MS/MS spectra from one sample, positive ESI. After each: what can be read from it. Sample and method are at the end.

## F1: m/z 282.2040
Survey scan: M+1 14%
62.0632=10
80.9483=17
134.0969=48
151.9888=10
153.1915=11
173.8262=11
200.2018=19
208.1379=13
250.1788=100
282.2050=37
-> Tentative formulas, best first: C14H29NNaO3+ (score 0.08, explains 51%). Mass differences fit CH4O to 250.1788. Elutes at 9.3 min. CE 35.

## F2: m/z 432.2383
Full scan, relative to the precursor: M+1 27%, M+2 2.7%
69.0338=7 "C4H5O+"
90.8611=5
104.9057=6
105.0706=100 "C8H9+"
119.0859=13 "C9H11+"
121.0653=18 "C8H9O+"
129.0551=5 "C6H9O3+"
267.1239=6 "C14H19O5+"
378.2804=6
387.1826=7 "C22H27O6+ (loss of C2H7N)"
429.9258=6
-> Ion formula probably C24H34NO6+. Elutes at 9.3 min. CE 35.

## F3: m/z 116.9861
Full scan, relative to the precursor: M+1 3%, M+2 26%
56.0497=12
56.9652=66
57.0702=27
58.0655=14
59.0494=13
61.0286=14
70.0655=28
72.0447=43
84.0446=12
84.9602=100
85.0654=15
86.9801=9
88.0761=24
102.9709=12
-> Likely inorganic or metal-containing ion. A better scan would help confirm this. Elutes at 9.4 min. CE 35.

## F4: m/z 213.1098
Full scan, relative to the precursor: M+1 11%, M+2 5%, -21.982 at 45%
53.9860=6
55.0546=10 "C4H7+"
57.0701=8 "C4H9+"
69.0704=12 "C5H9+"
73.0286=8 "C3H5O2+"
80.0116=6
81.0703=10 "C6H9+"
84.9602=38
91.0548=7 "C7H7+"
95.0859=9 "C7H11+"
107.0862=7 "C8H11+"
109.1019=11 "C8H13+"
121.1018=7 "C9H13+ (loss of H5NaO4)"
139.8488=6
168.9751=9
213.1107=100 "precursor"
-> Ion C9H18NaO4+, likely [M+Na]+ of C9H18O4; structure open. This ion alone may not settle the call. Elutes at 9.4 min. CE 35.

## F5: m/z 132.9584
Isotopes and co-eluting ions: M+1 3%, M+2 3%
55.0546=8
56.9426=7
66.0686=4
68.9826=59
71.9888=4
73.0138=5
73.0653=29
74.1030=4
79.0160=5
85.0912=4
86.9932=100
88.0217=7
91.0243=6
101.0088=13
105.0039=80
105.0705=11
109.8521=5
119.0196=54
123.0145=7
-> Unassigned. Elutes at 9.4 min. CE 35.

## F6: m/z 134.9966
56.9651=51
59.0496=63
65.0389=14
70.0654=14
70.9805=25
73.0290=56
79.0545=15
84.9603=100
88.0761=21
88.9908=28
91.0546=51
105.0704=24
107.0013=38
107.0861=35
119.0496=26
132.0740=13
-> Likely metal adduct ion. A better scan would help confirm this. The spectrum may be mixed. Elutes at 9.4 min. CE 35.

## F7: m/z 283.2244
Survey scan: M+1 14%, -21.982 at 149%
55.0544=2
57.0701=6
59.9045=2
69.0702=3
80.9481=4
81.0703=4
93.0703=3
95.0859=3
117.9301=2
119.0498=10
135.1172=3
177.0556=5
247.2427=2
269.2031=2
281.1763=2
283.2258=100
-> Composition C15H32NaO3+; not identified further. This ion alone may not settle the call. Elutes at 9.4 min. CE 35.

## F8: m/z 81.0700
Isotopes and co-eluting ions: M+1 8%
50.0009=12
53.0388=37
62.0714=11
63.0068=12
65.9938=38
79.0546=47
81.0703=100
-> Composition C6H9+; not identified further. A better scan would help confirm this. Elutes at 9.4 min. CE 35.

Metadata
Species: Vibrio cholerae
MS platform: Thermo Fusion Orbitrap
Strain: N16961 background
Genotype: wild type
Material: bacterial cells
Method: rp pos
Sample: sample source: Bacterial origin
Dataset: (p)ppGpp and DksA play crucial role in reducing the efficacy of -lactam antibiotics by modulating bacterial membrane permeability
